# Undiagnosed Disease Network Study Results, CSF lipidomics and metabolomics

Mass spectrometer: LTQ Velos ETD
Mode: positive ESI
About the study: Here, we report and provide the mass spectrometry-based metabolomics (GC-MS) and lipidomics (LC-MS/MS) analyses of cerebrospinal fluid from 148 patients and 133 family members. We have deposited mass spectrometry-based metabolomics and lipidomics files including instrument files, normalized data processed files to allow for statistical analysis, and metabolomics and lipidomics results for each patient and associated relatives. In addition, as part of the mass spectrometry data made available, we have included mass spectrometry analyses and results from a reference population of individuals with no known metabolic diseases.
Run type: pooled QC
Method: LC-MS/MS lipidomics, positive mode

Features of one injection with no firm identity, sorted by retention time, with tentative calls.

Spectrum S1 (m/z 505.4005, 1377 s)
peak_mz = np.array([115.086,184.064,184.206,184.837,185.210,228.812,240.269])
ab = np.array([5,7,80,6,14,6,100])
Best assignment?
Ion formula probably C30H53N2O4+. This scan alone may not settle the call. Estimated probability 0.78.
Peaks: 240.269: C16H34N+; 184.206: C12H26N+; 115.086: C5H11N2O+

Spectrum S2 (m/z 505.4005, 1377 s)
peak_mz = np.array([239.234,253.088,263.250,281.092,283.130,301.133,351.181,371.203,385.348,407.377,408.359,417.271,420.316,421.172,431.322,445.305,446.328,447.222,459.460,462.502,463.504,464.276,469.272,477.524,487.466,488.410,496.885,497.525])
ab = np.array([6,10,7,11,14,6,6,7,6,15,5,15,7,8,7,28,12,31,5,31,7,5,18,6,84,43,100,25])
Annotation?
Ion formula probably C30H53N2O4+. This scan alone may not settle the call.

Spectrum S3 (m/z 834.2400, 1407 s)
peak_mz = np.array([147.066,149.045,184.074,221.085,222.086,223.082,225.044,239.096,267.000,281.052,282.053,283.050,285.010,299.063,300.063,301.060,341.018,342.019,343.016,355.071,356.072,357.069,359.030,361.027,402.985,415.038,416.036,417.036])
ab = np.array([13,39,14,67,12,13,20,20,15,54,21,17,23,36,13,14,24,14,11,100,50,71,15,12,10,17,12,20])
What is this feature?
Small ions: 149.045 C5H9O5+, 147.066 C6H11O4+. No formula scored well. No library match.

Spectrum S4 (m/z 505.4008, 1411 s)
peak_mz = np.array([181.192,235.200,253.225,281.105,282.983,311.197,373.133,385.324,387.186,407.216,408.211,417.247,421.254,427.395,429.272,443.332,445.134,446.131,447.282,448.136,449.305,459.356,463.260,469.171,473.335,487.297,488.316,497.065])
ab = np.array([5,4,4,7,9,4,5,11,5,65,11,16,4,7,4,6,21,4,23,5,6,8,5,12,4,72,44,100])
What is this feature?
Ion formula probably C30H53N2O4+. This scan alone may not settle the call. Some main peaks are unassigned, so the spectrum may be mixed.

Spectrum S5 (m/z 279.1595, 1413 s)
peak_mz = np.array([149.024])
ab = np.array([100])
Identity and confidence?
C16H23O4+; most likely C16H22O4 as [M+H]+. No structure assigned. Likely class: Benzene and substituted derivatives. Estimated probability 0.78.
Peaks: 149.024: C8H5O3+ (C8H18O lost)
Candidates for C16H22O4 [M+H]+, with the chance of each: 0.30 Dibutyl phthalate, CCCCOC(=O)c1ccccc1C(=O)OCCCC; 0.08 Diisobutyl phthalate, CC(C)COC(=O)c1ccccc1C(=O)OCC(C)C; 0.06 Octyl hydrogen phthalate, CCCCCCCCOC(=O)c1ccccc1C(=O)O; 0.05 MEHP, CCCCC(CC)COC(=O)c1ccccc1C(=O)O; 0.51 other

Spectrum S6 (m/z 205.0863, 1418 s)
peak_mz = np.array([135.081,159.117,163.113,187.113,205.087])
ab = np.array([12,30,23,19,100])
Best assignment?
The ion is C12H13O3+. This scan alone may not settle the call.

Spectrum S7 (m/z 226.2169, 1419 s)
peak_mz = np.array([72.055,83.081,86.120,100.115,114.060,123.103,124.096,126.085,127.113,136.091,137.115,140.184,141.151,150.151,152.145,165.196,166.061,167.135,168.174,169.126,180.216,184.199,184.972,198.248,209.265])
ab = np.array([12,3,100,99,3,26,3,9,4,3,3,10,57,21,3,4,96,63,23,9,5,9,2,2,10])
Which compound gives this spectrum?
Ion formula probably C14H28NO+. This scan alone may not settle the call.

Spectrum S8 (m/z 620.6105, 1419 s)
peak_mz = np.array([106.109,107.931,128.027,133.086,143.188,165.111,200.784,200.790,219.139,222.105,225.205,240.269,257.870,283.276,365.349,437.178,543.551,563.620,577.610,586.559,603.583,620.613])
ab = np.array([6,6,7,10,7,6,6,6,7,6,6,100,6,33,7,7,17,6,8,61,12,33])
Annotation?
Ranked ion formulas (unconfirmed): C39H78N3O2+ 0.77. Under C39H78N3O2+: peaks explained: 603.583 C39H75N2O2+, 543.551 C38H71O+, 283.276 C17H35N2O+, 240.269 C16H34N+, 219.139 C14H19O2+. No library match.

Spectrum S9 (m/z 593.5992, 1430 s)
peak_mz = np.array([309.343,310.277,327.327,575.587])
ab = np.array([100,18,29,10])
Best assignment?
Ion formula probably C38H77N2O2+. This scan alone may not settle the call. Some main peaks are unassigned, so the spectrum may be mixed.

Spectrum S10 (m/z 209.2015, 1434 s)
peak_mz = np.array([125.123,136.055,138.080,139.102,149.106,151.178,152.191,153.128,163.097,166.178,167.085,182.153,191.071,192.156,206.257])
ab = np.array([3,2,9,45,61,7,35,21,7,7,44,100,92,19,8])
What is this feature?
No formula scored well. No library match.

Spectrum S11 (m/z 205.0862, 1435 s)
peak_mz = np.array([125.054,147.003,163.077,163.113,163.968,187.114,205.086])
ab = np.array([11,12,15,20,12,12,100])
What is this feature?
The ion is C12H13O3+. This scan alone may not settle the call.

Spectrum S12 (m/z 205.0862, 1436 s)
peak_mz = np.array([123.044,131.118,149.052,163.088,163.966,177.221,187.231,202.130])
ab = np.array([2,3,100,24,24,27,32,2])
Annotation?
Ion formula probably C12H13O3+. This scan alone may not settle the call. Some main peaks are unassigned, so the spectrum may be mixed.

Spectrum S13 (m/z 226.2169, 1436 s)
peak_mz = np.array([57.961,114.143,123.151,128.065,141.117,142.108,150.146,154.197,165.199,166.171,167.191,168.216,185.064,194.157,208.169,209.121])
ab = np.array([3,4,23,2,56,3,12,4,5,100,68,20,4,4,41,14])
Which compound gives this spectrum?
Ion formula probably C14H28NO+. This scan alone may not settle the call.

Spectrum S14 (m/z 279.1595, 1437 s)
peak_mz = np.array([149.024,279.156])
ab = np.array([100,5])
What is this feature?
C16H23O4+; most likely C16H22O4 as [M+H]+. No structure assigned. Likely class: Benzene and substituted derivatives. This scan alone may not settle the call. Estimated probability 0.89.
Peaks: 149.024: C8H5O3+ (C8H18O lost)
Candidates for C16H22O4 [M+H]+, with the chance of each: 0.19 Dibutyl phthalate, CCCCOC(=O)c1ccccc1C(=O)OCCCC; 0.06 Diisobutyl phthalate, CC(C)COC(=O)c1ccccc1C(=O)OCC(C)C; 0.05 Octyl hydrogen phthalate, CCCCCCCCOC(=O)c1ccccc1C(=O)O; 0.70 other

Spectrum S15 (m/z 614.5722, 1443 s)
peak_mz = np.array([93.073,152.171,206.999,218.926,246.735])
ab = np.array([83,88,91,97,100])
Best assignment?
Ion formula probably C37H76NO5+. This scan alone may not settle the call.

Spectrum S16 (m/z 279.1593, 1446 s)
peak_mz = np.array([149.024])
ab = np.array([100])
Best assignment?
C16H23O4+; most likely C16H22O4 as [M+H]+. No structure assigned. Likely class: Benzene and substituted derivatives. Estimated probability 0.78.
Peaks: 149.024: C8H5O3+ (C8H18O lost)
Candidates for C16H22O4 [M+H]+, with the chance of each: 0.30 Dibutyl phthalate, CCCCOC(=O)c1ccccc1C(=O)OCCCC; 0.07 Diisobutyl phthalate, CC(C)COC(=O)c1ccccc1C(=O)OCC(C)C; 0.06 Octyl hydrogen phthalate, CCCCCCCCOC(=O)c1ccccc1C(=O)O; 0.57 other

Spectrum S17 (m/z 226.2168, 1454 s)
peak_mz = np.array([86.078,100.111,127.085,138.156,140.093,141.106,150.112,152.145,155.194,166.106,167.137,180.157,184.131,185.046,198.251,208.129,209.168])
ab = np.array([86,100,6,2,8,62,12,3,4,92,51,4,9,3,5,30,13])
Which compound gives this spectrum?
Ion formula probably C14H28NO+. This scan alone may not settle the call. Some main peaks are unassigned, so the spectrum may be mixed.

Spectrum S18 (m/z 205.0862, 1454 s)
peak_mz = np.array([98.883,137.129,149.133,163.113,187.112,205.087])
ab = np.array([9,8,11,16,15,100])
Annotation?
Ion formula probably C12H13O3+.

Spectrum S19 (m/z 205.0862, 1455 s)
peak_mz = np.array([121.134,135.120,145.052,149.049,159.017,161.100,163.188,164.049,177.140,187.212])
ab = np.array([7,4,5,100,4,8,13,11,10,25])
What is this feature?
Ion formula probably C12H13O3+. This scan alone may not settle the call. Some main peaks are unassigned, so the spectrum may be mixed.
